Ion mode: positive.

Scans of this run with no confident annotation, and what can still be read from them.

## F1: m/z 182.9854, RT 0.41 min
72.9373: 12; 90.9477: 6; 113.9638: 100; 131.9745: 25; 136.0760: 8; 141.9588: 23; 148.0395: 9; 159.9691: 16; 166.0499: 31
Reads as inorganic or metal-containing ion.

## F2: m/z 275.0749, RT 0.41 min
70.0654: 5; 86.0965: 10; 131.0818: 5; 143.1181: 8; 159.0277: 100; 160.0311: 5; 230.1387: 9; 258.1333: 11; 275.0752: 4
[M+Na]+ of C10H12N4O4, probably Deoxyinosine, O=c1[nH]cnc2c1ncn2C1CC(O)C(CO)O1. Class: Purine nucleosides.
Ranked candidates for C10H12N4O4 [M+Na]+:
  Deoxyinosine, O=c1[nH]cnc2c1ncn2C1CC(O)C(CO)O1 0.70
  something else 0.30
Annotated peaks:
  70.0654: C4H8N+
  159.0277: C5H4N4NaO+
  275.0752: C10H12N4NaO4+ precursor

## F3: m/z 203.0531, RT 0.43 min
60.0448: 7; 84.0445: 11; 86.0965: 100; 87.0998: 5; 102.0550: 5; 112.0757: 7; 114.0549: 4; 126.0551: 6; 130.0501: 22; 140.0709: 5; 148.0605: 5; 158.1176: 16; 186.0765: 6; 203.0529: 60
By mass alone: 130.0501 C5H8NO3+, 126.0551 C6H8NO2+, 84.0445 C4H6NO+, 60.0448 C2H6NO+.
